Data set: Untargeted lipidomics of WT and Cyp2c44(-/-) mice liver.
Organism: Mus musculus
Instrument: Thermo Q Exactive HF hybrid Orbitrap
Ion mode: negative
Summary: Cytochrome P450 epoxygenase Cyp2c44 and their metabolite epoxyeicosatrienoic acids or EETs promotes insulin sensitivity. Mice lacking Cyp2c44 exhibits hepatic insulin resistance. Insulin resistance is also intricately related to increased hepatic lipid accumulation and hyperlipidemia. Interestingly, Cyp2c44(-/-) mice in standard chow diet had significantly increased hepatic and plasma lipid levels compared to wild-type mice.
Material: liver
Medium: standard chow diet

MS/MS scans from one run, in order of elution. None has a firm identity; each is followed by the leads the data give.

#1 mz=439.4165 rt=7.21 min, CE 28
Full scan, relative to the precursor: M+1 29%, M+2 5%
strong (>30%): 439.4185 [precursor]
weak (<5%): 421.3695 397.3723 393.3757 [C26H49O2-] 382.2543 381.3399 377.3841 300.9672 283.2645 [C18H35O2-] 255.2342 [C16H31O2-] 213.9312 109.8610 109.8520 87.0089 [C3H3O3-] 83.0502 [C5H7O-] 73.0292 [C3H5O2-] 61.9883 59.0141 [C2H3O2-] 57.0350 [C3H5O-]
-> Best ion formula, uncertain: C28H55O3-. Estimated probability 0.81.

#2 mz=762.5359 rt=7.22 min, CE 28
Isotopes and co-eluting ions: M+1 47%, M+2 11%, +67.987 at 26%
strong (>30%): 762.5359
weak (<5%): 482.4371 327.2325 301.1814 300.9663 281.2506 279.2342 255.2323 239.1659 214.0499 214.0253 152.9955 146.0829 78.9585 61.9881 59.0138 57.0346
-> By mass alone: 146.0829 C6H12NO3-, 59.0138 C2H3O2-, 57.0346 C3H5O-. No formula scored well. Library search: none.

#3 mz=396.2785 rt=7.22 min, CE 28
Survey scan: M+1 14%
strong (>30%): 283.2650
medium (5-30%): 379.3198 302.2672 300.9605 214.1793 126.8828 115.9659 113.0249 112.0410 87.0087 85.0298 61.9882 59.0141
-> By mass alone: 113.0249 C5H5O3-, 112.0410 C5H6NO2-, 87.0087 C3H3O3-, 85.0298 C4H5O2-, 59.0141 C2H3O2-. Often a marker: 113.0249 (hexuronic acid or hexose fragment); isomers are possible. No formula scored well. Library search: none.

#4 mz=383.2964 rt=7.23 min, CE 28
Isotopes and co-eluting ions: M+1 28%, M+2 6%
strong (>30%): 383.2955 [precursor]
medium (5-30%): 339.3062 [C25H39-] 59.0141 [C2H3O2-]
weak (<5%): 355.3247 339.2560 325.3133 321.3186 321.2798 300.9832 300.9494 255.2324 [C16H31O2-] 139.0769 [C8H11O2-] 116.0715 113.0611 [C6H9O2-] 99.0452 [C5H7O2-] 97.0663 [C6H9O-] 87.0089 73.0289 [C3H5O2-] 71.0131 [C3H3O2-] 66.0819 57.0348 [C3H5O-]
-> Best ion formula, uncertain: C26H39O2-. Estimated probability 0.71.

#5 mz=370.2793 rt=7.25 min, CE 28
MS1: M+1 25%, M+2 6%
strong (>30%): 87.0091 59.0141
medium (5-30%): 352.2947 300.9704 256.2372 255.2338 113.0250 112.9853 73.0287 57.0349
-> By mass alone: 113.0250 C5H5O3-, 87.0091 C3H3O3-, 59.0141 C2H3O2-, 57.0349 C3H5O-. Often a marker: 113.0250 (hexuronic acid or hexose fragment); isomers are possible. No formula scored well. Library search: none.

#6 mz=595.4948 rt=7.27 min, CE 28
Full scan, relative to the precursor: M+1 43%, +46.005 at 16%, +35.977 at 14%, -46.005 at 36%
strong (>30%): 437.3998 [C28H53O3-] 99.0455 [C5H7O2-] 61.9883 57.0348 [C3H5O-]
medium (5-30%): 577.5043 559.5095 537.4542 [C33H61O5-] 535.4721 [C34H63O4-] 533.4940 [C35H65O3-] 521.4561 493.4617 [C32H61O3-] 481.4276 [C30H57O4-] 466.2520 465.4298 423.3816 311.2972 [C20H39O2-] 255.2327 [C16H31O2-] 251.1285 [C14H19O4-] 200.9002 189.1131 [C9H17O4-] 157.0507 [C7H9O4-] 113.0609 [C6H9O2-] 112.9859 95.0504 [C6H7O-] 89.0245 [C3H5O3-] 87.0087 [C3H3O3-] 73.0287 [C3H5O2-] 59.0141 [C2H3O2-]
-> Best ion formula, uncertain: C36H67O6-. Estimated probability 0.63.

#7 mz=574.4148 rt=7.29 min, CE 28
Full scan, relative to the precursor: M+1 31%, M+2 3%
strong (>30%): 574.4151 [precursor] 350.2378 [C17H36NO4S-] 336.2224 [C16H34NO4S-]
medium (5-30%): 322.2065 [C15H32NO4S-] 61.9882
weak (<5%): 351.2401 337.2273 336.2702 59.0140
-> Best ion formula, uncertain: C31H60NO6S-. Class: Fatty Acyls. Estimated probability 0.58.
Possible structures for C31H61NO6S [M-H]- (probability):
CCCCCC=CCCCCCCC(O)C(=O)NC(CS(=O)(=O)O)C(O)CCCCCCCCCCCCC (0.12)
CCCCC=CCCCCCCC(O)C(=O)NC(CS(=O)(=O)O)C(O)CCCCCCCCCCCCCC (0.03)
none of these (0.85)

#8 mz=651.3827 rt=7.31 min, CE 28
strong (>30%): 651.3801 [precursor] 357.0900 78.9587 [CClO2-]
medium (5-30%): 255.2335 [C16H31O2-] 96.9697 [CH2ClO3-] 87.0087 [C3H3O3-] 61.9882 59.0140 [C2H3O2-]
weak (<5%): 633.5470 591.5101 563.5025 547.5092 139.0067 99.0455 97.0657 73.0287 57.0346 [C3H5O-]
-> Best ion formula, uncertain: C32H60ClN2O7S-. Another ion of the same compound would help confirm this. Estimated probability 0.80. The spectrum may be mixed.
